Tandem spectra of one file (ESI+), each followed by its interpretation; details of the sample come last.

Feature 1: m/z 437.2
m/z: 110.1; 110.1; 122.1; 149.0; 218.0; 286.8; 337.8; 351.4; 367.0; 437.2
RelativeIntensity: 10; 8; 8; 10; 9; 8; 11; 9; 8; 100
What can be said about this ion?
Best ion formula, uncertain: C24H30NaO6+. Another ion of the same compound would help confirm this. Eluted at 614 s.

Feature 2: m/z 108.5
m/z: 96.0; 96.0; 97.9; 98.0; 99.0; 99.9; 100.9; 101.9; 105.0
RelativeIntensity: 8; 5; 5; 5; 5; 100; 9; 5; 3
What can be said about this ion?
Reads as inorganic or metal-containing ion. Confidence 0.80. Eluted at 626 s.

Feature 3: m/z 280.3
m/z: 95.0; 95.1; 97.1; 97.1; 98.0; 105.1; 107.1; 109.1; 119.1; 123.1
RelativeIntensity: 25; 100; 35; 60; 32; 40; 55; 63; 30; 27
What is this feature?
Best ion formula, uncertain: C18H34NO+. Eluted at 654 s.

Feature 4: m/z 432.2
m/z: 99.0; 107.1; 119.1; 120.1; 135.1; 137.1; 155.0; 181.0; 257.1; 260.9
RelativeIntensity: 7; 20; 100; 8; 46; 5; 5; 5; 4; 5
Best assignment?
Best ion formula, uncertain: C24H34NO6+. Confidence 0.81. Eluted at 614 s.

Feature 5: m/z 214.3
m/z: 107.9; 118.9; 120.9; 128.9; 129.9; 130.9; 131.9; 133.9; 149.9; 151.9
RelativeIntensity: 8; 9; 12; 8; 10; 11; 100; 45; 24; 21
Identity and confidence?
Best ion formula, uncertain: C14H32N+. Eluted at 623 s.

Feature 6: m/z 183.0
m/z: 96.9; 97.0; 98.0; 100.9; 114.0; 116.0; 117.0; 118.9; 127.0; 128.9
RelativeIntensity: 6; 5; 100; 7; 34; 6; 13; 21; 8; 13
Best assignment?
Reads as inorganic or metal-containing ion. Confidence 0.80. Eluted at 623 s.

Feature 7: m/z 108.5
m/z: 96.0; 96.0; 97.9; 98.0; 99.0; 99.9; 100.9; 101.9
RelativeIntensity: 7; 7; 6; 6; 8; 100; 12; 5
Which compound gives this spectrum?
Reads as inorganic or metal-containing ion. Confidence 0.80. Eluted at 624 s.

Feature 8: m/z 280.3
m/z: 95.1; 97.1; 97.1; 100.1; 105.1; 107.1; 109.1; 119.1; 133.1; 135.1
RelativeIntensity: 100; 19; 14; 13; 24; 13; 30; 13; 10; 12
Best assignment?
Best ion formula, uncertain: C18H34NO+. Confidence 0.85. Eluted at 651 s.

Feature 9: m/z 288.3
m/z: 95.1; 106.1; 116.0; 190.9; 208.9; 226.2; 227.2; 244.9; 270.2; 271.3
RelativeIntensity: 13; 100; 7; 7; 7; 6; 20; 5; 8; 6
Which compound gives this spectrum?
[M+H]+ of C16H33NO3; a weak lead is Lauryl diethanolamide, CCCCCCCCCCCC(=O)N(CCO)CCO or something close to it. Confidence 0.56. Eluted at 611 s.
Ranked candidates for C16H33NO3 [M+H]+: Lauryl diethanolamide, CCCCCCCCCCCC(=O)N(CCO)CCO: 56%; N-[2-(2-hydroxyethoxy)ethyl]dodecanamide, CCCCCCCCCCCC(=O)NCCOCCO: 10%; something else: 34%

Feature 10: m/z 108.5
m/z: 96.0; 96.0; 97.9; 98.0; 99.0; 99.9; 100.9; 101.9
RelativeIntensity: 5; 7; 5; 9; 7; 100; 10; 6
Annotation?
Reads as inorganic or metal-containing ion. Confidence 0.80. Eluted at 614 s.

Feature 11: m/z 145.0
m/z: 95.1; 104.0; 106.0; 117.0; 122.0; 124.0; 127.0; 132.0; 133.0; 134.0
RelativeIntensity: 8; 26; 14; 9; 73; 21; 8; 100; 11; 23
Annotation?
Reads as inorganic or metal-containing ion. Confidence 0.80. Eluted at 650 s.

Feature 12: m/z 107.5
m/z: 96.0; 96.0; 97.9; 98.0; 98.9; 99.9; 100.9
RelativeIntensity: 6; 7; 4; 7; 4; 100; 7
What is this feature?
Reads as inorganic or metal-containing ion. Confidence 0.80. Eluted at 620 s.

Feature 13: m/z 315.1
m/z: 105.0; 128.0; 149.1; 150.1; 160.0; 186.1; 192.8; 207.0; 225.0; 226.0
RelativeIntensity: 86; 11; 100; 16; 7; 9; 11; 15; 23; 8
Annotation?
[M+H]+ of C18H18O5, probably Diethylene glycol dibenzoate, O=C(OCCOCCOC(=O)c1ccccc1)c1ccccc1. Confidence 0.80. Eluted at 639 s.
Ranked candidates for C18H18O5 [M+H]+: Diethylene glycol dibenzoate, O=C(OCCOCCOC(=O)c1ccccc1)c1ccccc1: 80%; something else: 20%

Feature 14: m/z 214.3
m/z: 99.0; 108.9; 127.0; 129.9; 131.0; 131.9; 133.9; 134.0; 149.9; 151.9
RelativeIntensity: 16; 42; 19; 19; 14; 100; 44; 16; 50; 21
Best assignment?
Best ion formula, uncertain: C14H32N+. Eluted at 625 s.

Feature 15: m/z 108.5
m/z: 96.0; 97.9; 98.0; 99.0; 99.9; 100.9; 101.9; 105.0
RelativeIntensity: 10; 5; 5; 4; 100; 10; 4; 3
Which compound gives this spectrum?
Reads as inorganic or metal-containing ion. Confidence 0.80. Eluted at 627 s.

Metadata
Acquired on: compact
Sample metadata: run type: blank; method: LC-MS/MS, Bruker compact
Data set: 20200304 WT laeA P.solitum extracts
Tags: fungi, laeA
Accession: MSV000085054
